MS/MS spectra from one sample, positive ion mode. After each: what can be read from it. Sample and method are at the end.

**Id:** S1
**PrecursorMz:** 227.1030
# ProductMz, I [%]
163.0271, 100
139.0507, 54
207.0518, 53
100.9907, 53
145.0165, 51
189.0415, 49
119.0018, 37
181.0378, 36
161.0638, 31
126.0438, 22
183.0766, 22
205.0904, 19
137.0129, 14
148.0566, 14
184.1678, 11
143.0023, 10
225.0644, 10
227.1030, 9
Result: Formula candidates: C10H15N2O4+ (37% of fragment height). It comes off at 180 s.

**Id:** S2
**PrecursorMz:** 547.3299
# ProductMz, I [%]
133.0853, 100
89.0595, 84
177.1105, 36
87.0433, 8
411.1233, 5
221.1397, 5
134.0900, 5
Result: [M+H]+ of C24H50O13, probably dodecaethylene glycol, OCCOCCOCCOCCOCCOCCOCCOCCOCCOCCOCCOCCO. A better scan would help confirm this. It comes off at 199 s.
Possible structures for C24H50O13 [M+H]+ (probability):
- 0.72 dodecaethylene glycol, OCCOCCOCCOCCOCCOCCOCCOCCOCCOCCOCCOCCO
- 0.28 none of these
Fragment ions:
- m/z 87.0433 C4H7O2+
- m/z 89.0595 C4H9O2+ (piece *CCOCCO)
- m/z 133.0853 C6H13O3+ (piece *CCOCCOCCO)

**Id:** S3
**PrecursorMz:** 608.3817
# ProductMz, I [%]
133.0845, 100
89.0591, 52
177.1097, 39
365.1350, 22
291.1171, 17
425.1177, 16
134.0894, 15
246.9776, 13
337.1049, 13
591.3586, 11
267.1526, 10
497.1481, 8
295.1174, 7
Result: Best ion formula, uncertain: C26H58NO14+. A better scan would help confirm this. It comes off at 207 s.

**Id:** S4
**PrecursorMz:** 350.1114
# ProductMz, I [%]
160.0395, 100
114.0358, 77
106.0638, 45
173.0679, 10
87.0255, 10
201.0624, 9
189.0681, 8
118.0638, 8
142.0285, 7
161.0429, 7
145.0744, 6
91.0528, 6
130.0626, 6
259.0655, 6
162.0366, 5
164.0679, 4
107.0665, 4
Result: No confident match or formula. It comes off at 245 s.

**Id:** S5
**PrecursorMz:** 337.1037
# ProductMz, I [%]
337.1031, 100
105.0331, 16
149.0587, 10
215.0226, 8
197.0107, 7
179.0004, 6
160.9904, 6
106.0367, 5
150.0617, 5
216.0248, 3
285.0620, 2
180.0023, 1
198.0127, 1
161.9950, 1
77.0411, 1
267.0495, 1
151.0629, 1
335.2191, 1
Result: [M+Na]+ of C18H18O5, probably Diethylene glycol dibenzoate, O=C(OCCOCCOC(=O)c1ccccc1)c1ccccc1. It comes off at 356 s.

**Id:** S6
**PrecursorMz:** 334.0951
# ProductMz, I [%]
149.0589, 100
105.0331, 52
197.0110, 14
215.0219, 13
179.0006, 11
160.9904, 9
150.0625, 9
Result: Formula candidates: C15H17N3O4P+ (94% of fragment height). It comes off at 357 s.

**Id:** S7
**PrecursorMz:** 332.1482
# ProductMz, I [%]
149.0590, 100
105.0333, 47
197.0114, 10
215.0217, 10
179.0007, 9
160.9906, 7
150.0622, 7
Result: Likely Diethylene glycol dibenzoate, O=C(OCCOCCOC(=O)c1ccccc1)c1ccccc1 or a close isomer (C18H18O5, [M+NH4]+). Likely class: Benzene and substituted derivatives. It comes off at 361 s.
Possible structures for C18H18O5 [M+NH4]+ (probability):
- 0.47 Diethylene glycol dibenzoate, O=C(OCCOCCOC(=O)c1ccccc1)c1ccccc1
- 0.53 none of these
Fragment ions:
- m/z 105.0333 C7H5O+
- m/z 149.0590 C9H9O2+

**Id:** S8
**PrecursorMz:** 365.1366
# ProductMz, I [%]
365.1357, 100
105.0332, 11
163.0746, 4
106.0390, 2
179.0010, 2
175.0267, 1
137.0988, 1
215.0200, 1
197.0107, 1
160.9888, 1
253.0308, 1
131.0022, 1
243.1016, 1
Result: Tentatively Di(propylene glycol) dibenzoate, CC(COCC(C)OC(=O)c1ccccc1)OC(=O)c1ccccc1 (C20H22O5, [M+Na]+). It comes off at 391 s.
Possible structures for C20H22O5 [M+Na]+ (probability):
- 0.54 Di(propylene glycol) dibenzoate, CC(COCC(C)OC(=O)c1ccccc1)OC(=O)c1ccccc1
- 0.16 2-(2-benzoyloxypropoxy)propyl benzoate, CC(COC(=O)c1ccccc1)OCC(C)OC(=O)c1ccccc1
- 0.07 2-(1-benzoyloxypropan-2-yloxy)propyl benzoate, CC(COC(=O)c1ccccc1)OC(C)COC(=O)c1ccccc1
- 0.23 none of these
Fragment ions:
- m/z 105.0332 C7H5O+
- m/z 163.0746 C10H11O2+
- m/z 243.1016 C15H15O3+
- m/z 365.1357 C20H22NaO5+ precursor

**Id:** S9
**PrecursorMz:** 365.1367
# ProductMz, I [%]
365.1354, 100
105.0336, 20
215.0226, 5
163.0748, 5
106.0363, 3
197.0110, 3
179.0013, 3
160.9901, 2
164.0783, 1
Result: Tentatively Di(propylene glycol) dibenzoate, CC(COCC(C)OC(=O)c1ccccc1)OC(=O)c1ccccc1 (C20H22O5, [M+Na]+). It comes off at 392 s.
Possible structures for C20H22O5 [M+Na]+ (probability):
- 0.55 Di(propylene glycol) dibenzoate, CC(COCC(C)OC(=O)c1ccccc1)OC(=O)c1ccccc1
- 0.16 2-(2-benzoyloxypropoxy)propyl benzoate, CC(COC(=O)c1ccccc1)OCC(C)OC(=O)c1ccccc1
- 0.07 2-(1-benzoyloxypropan-2-yloxy)propyl benzoate, CC(COC(=O)c1ccccc1)OC(C)COC(=O)c1ccccc1
- 0.22 none of these
Fragment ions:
- m/z 105.0336 C7H5O+
- m/z 163.0748 C10H11O2+
- m/z 365.1354 C20H22NaO5+ precursor

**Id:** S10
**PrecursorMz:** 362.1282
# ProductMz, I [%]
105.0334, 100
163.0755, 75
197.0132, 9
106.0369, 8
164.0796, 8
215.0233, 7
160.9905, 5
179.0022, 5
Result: Unknown. It comes off at 393 s.

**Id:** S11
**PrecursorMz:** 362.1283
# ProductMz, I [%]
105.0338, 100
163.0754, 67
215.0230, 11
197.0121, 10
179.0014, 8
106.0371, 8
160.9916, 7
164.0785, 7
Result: Not annotated. It comes off at 403 s.

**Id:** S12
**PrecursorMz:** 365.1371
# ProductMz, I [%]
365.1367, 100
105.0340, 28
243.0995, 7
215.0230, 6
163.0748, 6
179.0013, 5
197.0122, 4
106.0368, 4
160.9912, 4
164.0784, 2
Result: Tentatively Di(propylene glycol) dibenzoate, CC(COCC(C)OC(=O)c1ccccc1)OC(=O)c1ccccc1 (C20H22O5, [M+Na]+). It comes off at 403 s.
Possible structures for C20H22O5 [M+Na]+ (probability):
- 0.55 Di(propylene glycol) dibenzoate, CC(COCC(C)OC(=O)c1ccccc1)OC(=O)c1ccccc1
- 0.16 2-(2-benzoyloxypropoxy)propyl benzoate, CC(COC(=O)c1ccccc1)OCC(C)OC(=O)c1ccccc1
- 0.07 2-(1-benzoyloxypropan-2-yloxy)propyl benzoate, CC(COC(=O)c1ccccc1)OC(C)COC(=O)c1ccccc1
- 0.22 none of these
Fragment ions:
- m/z 105.0340 C7H5O+
- m/z 163.0748 C10H11O2+
- m/z 365.1367 C20H22NaO5+ precursor

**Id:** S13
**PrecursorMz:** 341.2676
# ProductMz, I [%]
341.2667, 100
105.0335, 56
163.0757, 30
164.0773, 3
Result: Formula candidates: C20H37O4+ (71% of fragment height). If right, neutral C20H36O4, [M+H]+. Under C20H37O4+: fragment formulas: 163.0757 C10H11O2+, 105.0335 C7H5O+. It comes off at 418 s.

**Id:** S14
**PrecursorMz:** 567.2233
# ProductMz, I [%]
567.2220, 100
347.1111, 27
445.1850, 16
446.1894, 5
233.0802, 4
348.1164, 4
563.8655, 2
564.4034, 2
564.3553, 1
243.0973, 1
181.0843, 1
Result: Likely formula C29H36O10 ([M+Na]+, ion C29H36NaO10+). It comes off at 419 s.
Fragment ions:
- m/z 181.0843 C8H14NaO3+
- m/z 233.0802 C13H13O4+
- m/z 243.0973 C13H16NaO3+
- m/z 567.2220 C29H36NaO10+ precursor

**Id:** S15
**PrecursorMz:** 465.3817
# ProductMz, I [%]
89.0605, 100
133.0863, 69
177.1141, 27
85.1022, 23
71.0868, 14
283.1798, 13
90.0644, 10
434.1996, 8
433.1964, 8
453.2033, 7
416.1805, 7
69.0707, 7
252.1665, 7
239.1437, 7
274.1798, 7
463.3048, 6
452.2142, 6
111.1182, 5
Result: Small ions: 133.0863 C6H13O3+, 89.0605 C4H9O2+, 69.0707 C5H9+. Possible markers: 133.0863 (polyethylene glycol unit), 89.0605 (polyethylene glycol unit). It comes off at 438 s.

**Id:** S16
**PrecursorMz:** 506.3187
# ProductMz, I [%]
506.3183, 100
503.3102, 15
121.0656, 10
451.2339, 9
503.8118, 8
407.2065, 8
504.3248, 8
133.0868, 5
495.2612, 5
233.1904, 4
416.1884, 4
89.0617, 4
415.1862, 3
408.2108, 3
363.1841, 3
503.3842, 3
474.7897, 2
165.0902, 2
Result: Small ions: 121.0656 C8H9O+. It comes off at 445 s.

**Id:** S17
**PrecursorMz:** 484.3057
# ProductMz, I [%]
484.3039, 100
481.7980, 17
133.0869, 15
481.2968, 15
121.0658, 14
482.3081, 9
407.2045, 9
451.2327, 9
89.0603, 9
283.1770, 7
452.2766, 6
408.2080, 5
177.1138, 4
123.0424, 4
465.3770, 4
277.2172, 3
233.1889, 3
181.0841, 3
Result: Neutral losses: CH4O to 452.2766. Small ions: 89.0603 C4H9O2+. Possible markers: 89.0603 (polyethylene glycol unit). It comes off at 446 s.

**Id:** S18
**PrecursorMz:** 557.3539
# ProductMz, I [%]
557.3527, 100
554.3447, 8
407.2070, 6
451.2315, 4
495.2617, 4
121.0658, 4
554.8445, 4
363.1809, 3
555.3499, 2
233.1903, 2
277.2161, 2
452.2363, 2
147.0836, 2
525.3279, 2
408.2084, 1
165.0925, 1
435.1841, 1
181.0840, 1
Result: Neutral losses: CH4O to 525.3279. It comes off at 455 s.

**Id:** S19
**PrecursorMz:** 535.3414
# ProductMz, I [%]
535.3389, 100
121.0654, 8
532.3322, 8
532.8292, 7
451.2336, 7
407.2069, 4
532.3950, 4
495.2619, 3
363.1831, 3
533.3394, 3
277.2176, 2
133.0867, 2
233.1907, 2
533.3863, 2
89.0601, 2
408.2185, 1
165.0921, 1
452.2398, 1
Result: Small ions: 121.0654 C8H9O+, 89.0601 C4H9O2+. Possible markers: 89.0601 (polyethylene glycol unit). It comes off at 456 s.

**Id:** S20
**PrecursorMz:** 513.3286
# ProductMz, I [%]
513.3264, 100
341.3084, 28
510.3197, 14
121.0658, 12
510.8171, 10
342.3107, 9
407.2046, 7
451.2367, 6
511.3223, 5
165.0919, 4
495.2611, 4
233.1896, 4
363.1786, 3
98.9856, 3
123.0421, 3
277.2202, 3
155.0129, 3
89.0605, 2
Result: Small ions: 89.0605 C4H9O2+. It comes off at 458 s.

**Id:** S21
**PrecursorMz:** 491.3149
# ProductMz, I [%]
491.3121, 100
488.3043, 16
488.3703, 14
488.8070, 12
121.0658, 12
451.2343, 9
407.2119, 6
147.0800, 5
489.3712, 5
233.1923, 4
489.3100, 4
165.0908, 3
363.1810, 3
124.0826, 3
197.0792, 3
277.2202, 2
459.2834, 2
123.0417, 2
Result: No annotation. It comes off at 460 s.

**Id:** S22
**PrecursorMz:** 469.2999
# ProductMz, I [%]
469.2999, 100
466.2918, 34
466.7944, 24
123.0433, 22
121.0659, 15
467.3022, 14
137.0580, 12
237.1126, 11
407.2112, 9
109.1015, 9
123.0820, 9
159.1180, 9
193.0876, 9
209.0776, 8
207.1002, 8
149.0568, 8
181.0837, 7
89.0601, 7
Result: Small ions: 109.1015 C8H13+, 89.0601 C4H9O2+. Possible markers: 89.0601 (polyethylene glycol unit). It comes off at 464 s.

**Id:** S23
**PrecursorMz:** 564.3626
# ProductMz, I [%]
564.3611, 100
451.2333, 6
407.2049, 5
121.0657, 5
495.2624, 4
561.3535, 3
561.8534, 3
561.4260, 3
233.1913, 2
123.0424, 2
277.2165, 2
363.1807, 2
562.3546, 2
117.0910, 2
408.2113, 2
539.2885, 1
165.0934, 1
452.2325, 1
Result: No annotation. It comes off at 468 s.

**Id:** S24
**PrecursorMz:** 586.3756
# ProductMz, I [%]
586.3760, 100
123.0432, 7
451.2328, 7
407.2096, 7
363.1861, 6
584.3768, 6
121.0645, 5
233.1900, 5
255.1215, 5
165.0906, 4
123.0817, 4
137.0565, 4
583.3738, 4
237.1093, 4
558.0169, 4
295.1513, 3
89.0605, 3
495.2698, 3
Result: Small ions: 89.0605 C4H9O2+. Possible markers: 89.0605 (polyethylene glycol unit). It comes off at 468 s.

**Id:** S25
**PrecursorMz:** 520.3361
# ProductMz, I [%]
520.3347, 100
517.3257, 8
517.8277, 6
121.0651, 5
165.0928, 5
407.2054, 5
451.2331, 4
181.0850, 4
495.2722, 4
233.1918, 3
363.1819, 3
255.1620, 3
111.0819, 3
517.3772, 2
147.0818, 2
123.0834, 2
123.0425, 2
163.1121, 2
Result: Small ions: 163.1121 C11H15O+, 121.0651 C8H9O+. It comes off at 474 s.

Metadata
Species: Homo sapiens
Mass spectrometer: maXis
Preparation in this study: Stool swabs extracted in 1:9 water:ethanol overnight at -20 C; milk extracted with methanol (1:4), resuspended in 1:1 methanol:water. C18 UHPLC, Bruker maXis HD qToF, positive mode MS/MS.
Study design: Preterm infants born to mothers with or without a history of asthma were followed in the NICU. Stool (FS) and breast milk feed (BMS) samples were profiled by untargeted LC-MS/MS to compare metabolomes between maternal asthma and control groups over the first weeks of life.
Clinical group: preterm infant
Material: infant stool
Method: C18 RP-UHPLC, positive mode, Bruker maXis
Study: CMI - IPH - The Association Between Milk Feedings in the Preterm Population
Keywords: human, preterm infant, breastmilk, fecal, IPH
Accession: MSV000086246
